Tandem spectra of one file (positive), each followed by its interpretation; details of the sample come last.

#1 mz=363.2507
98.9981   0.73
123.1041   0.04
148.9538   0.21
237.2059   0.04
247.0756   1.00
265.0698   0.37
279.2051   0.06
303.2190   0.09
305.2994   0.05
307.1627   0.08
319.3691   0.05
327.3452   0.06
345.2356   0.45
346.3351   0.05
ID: Ion formula C22H35O4+; adduct and structure open. A better scan would help confirm this. RT = 1589 s

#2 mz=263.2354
95.0850   0.18 C7H11+
109.1008   0.16 C8H13+
121.1007   0.06 C9H13+
123.1164   0.13 C9H15+
135.1164   0.06 C10H15+
137.1322   0.06 C10H17+
147.1165   0.05 C11H15+
149.1322   0.05 C11H17+
151.1477   0.05 C11H19+
161.1322   0.05 C12H17+
163.1477   0.05 C12H19+
175.1476   0.05 C13H19+ (loss of C5H12O)
245.2256   0.25 C18H29+ (loss of H2O)
263.2360   1.00 C18H31O+ (precursor)
ID: Ion formula C18H31O+; adduct and structure open. Confidence 1.00. RT = 1573 s

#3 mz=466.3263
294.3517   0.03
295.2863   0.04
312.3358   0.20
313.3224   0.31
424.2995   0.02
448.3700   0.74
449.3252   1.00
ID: Ion formula probably C23H49NO6P+. A better scan would help confirm this. RT = 1599 s

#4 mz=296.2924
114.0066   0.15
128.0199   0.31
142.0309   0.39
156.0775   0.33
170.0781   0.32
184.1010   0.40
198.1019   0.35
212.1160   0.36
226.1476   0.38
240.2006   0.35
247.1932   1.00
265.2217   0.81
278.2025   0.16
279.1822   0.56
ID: Ion formula probably C19H38NO+. A better scan would help confirm this. Much of the strong signal is not assigned to this ion. RT = 1549 s

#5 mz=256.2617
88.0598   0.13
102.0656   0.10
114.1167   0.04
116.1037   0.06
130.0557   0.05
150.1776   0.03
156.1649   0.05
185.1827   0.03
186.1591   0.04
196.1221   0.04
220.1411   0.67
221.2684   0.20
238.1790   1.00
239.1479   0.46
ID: Ion formula probably C16H34NO+. Much of the strong signal is not assigned to this ion. RT = 1523 s

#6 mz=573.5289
292.2213   0.20
304.2227   1.00 C17H31NNaO2+
311.3283   0.06
402.4519   0.06
426.4066   0.10 C28H53NNa+
489.2953   0.06
513.3781   0.10
514.5021   0.09
515.3961   0.09
537.4774   0.06
538.3940   0.08
555.3832   0.31
556.4471   0.41
557.5794   0.06
ID: Ion formula probably C35H70N2NaO2+. Another ion of the same compound would help confirm this. Confidence 0.77. RT = 1580 s

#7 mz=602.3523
165.9236   0.33
219.1227   0.05 C10H19O5+
241.1241   0.05
320.2643   0.03
384.2041   1.00 C23H27N3NaO+
392.2597   0.02
584.3589   0.02
ID: [M+Na]+ of C34H49N3O5, probably Cn1c(=O)n(Cc2cc(C(C)(C)C)c(O)c(C(C)(C)C)c2)c(=O)n(Cc2cc(C(C)(C)C)c(O)c(C(C)(C)C)c2)c1=O. A better scan would help confirm this. Confidence 0.73. RT = 1550 s.
Ranked candidates for C34H49N3O5 [M+Na]+: 0.73 Cn1c(=O)n(Cc2cc(C(C)(C)C)c(O)c(C(C)(C)C)c2)c(=O)n(Cc2cc(C(C)(C)C)c(O)c(C(C)(C)C)c2)c1=O | 0.27 not listed

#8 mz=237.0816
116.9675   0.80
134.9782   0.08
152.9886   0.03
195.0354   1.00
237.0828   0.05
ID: Likely calcium adduct ion: CaC8H21O3S+. Confidence 0.93. RT = 1536 s

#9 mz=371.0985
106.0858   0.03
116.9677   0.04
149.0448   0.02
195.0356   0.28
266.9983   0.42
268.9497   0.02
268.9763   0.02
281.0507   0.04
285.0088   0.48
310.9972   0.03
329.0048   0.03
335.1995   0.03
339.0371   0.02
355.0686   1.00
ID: Reads as siloxane background ion. Confidence 0.95. RT = 1527 s

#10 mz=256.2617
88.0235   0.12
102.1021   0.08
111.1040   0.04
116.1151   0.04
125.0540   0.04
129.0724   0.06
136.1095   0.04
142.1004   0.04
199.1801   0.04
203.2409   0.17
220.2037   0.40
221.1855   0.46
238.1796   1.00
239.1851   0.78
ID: Ion formula probably C16H34NO+. A better scan would help confirm this. Much of the strong signal is not assigned to this ion. RT = 1584 s

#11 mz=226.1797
95.0851   0.11 C7H11+
107.0851   0.09 C8H11+
149.1323   0.07 C11H17+ (loss of C2H7NO2)
163.1479   0.16 C12H19+ (loss of CH5NO2)
173.1322   0.34 C13H17+ (loss of 2 H2O + NH3)
180.1744   0.11 C12H22N+ (loss of CH2O2)
181.1585   0.05 C12H21O+ (loss of CH3NO)
191.1428   0.13 C13H19O+ (loss of H2O + NH3)
191.1792   0.19
198.1850   0.06 C12H24NO+ (loss of CO)
208.1694   0.26 C13H22NO+ (loss of H2O)
209.1534   0.25 C13H21O2+ (loss of NH3)
209.1897   0.16
226.1798   1.00 C13H24NO2+ (precursor)
ID: Ion formula probably C13H24NO2+. A better scan would help confirm this. Confidence 0.78. RT = 1601 s

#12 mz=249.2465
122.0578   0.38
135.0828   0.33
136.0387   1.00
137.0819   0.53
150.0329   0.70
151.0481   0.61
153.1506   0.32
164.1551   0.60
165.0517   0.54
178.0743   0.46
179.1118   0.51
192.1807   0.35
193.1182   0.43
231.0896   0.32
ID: Formula: undetermined. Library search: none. RT = 1547 s

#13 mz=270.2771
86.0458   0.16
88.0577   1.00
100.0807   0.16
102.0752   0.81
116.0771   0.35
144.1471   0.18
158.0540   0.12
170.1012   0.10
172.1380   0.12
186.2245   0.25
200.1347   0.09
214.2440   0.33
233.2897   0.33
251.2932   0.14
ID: Ion formula probably C17H36NO+. A better scan would help confirm this. RT = 1533 s

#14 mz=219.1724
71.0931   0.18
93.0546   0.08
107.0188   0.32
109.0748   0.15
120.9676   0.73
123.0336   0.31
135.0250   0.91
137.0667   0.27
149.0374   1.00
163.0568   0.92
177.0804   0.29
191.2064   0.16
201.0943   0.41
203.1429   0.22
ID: Ion formula probably C15H23O+. A better scan would help confirm this. Much of the strong signal is not assigned to this ion. RT = 1555 s

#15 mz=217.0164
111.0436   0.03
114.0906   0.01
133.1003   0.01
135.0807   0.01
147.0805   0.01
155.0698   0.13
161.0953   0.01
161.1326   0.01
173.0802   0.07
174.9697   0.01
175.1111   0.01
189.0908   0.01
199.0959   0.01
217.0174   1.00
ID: Fragments with one fitting formula: 111.0436 C6H7O2+. Formula: undetermined. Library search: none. RT = 1526 s

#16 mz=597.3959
203.0671   0.03
219.1013   1.00 C13H15O3+
456.0483   0.11
524.1507   0.05
580.1228   0.14
ID: [M+NH4]+ of C34H49N3O5, probably Cn1c(=O)n(Cc2cc(C(C)(C)C)c(O)c(C(C)(C)C)c2)c(=O)n(Cc2cc(C(C)(C)C)c(O)c(C(C)(C)C)c2)c1=O. Another ion of the same compound would help confirm this. Confidence 0.72. RT = 1549 s

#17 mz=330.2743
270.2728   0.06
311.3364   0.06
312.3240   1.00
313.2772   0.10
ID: Ion formula C20H37NNaO+; adduct and structure open. Another ion of the same compound would help confirm this. RT = 1552 s

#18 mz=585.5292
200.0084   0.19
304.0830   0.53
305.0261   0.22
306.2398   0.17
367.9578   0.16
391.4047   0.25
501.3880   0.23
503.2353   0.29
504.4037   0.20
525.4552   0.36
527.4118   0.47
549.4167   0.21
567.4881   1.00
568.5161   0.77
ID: Ion formula probably C36H70N2NaO2+. Another ion of the same compound would help confirm this. RT = 1596 s

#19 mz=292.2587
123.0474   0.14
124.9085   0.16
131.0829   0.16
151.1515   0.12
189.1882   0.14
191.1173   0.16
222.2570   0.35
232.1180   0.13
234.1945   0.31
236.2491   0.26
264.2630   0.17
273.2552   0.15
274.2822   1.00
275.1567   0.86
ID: Ion formula probably C17H35NNaO+. Another ion of the same compound would help confirm this. Much of the strong signal is not assigned to this ion. RT = 1518 s

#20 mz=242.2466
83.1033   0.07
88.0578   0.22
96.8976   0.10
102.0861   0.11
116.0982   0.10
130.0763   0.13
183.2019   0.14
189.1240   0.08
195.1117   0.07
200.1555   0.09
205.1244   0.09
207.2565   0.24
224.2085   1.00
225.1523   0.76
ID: Ion formula probably C15H32NO+. A better scan would help confirm this. Much of the strong signal is not assigned to this ion. RT = 1563 s

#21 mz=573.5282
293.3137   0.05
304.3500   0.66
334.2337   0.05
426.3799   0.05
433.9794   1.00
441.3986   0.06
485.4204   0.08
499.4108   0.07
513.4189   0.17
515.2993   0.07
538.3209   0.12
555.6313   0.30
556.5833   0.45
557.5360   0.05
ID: Ion formula probably C35H70N2NaO2+. Another ion of the same compound would help confirm this. Much of the strong signal is not assigned to this ion. RT = 1517 s

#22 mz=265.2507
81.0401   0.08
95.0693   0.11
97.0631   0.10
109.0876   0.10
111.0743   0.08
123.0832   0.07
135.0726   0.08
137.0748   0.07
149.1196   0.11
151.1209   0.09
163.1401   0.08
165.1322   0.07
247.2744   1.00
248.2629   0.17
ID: Ion formula probably C18H33O+. A better scan would help confirm this. Much of the strong signal is not assigned to this ion. RT = 1522 s

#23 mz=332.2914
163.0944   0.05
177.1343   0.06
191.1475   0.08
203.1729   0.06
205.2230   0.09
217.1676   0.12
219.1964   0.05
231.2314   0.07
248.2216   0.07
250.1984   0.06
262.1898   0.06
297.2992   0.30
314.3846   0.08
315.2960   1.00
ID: Ion formula probably C22H38NO+. A better scan would help confirm this. Much of the strong signal is not assigned to this ion. RT = 1515 s

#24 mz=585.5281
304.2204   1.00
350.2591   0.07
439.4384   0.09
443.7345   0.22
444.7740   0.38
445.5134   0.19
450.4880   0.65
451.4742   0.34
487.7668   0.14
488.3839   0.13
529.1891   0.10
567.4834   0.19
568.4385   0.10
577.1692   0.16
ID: Ion formula C36H70N2NaO2+; adduct and structure open. Another ion of the same compound would help confirm this. RT = 1530 s

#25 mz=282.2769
95.0849   0.08 C7H11+
97.1006   0.13 C7H13+
109.1007   0.07 C8H13+
111.1163   0.10 C8H15+
114.0909   0.09 C6H12NO+
121.1008   0.07 C9H13+
128.1066   0.09 C7H14NO+
135.1164   0.11 C10H15+
142.1223   0.06 C8H16NO+
149.1321   0.10 C11H17+
163.1477   0.07
247.2412   0.34 C18H31+ (loss of H2O + NH3)
265.2519   0.31 C18H33O+ (loss of NH3)
282.2781   1.00 C18H36NO+ (precursor)
ID: Tentatively the lipid FA 18:1 amide (C18H35NO, [M+H]+). Confidence 0.61. RT = 1547 s

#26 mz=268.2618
95.0851   0.03 C7H11+
97.1007   0.05 C7H13+
109.1007   0.02 C8H13+
111.1163   0.03 C8H15+
114.0909   0.04 C6H12NO+
121.1008   0.02 C9H13+
128.1066   0.03 C7H14NO+
135.1165   0.04 C10H15+
142.1223   0.03 C8H16NO+
149.1321   0.04
163.1479   0.03
233.2258   0.18 C17H29+ (loss of H2O + NH3)
251.2362   0.18 C17H31O+ (loss of NH3)
268.2627   1.00 C17H34NO+ (precursor)
ID: Tentatively the lipid FA 17:1 amide (C17H33NO, [M+H]+). Confidence 0.59. RT = 1569 s

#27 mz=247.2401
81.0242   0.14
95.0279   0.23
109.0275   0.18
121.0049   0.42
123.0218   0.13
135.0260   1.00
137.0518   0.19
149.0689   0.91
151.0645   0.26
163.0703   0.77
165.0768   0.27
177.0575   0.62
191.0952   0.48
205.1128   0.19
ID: Ion formula C18H31+; adduct and structure open. A better scan would help confirm this. Much of the strong signal is not assigned to this ion. RT = 1530 s

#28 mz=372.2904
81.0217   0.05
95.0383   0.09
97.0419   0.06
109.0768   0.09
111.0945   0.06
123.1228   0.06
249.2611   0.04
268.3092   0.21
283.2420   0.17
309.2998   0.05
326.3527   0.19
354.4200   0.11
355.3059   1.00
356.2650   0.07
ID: Ion formula C21H42NO2S+; adduct and structure open. A better scan would help confirm this. Much of the strong signal is not assigned to this ion. RT = 1591 s

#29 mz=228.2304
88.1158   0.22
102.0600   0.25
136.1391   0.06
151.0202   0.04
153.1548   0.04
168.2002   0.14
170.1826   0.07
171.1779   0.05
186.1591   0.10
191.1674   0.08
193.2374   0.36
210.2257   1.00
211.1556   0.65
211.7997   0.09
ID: Ion formula probably C14H30NO+. A better scan would help confirm this. Much of the strong signal is not assigned to this ion. RT = 1551 s

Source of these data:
Source: Homo sapiens
Instrument: LTQ Orbitrap Velos
Study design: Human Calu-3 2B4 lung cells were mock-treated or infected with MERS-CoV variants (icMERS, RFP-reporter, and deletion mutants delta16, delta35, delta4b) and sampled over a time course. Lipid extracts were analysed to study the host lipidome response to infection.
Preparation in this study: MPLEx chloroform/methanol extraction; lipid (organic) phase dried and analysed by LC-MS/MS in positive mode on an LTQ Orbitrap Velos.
Sample: material: Calu-3 2B4 cells; treatment: MERS-CoV delta16 mutant infection; time: 24 hours; method: lipidomics, positive mode
Title: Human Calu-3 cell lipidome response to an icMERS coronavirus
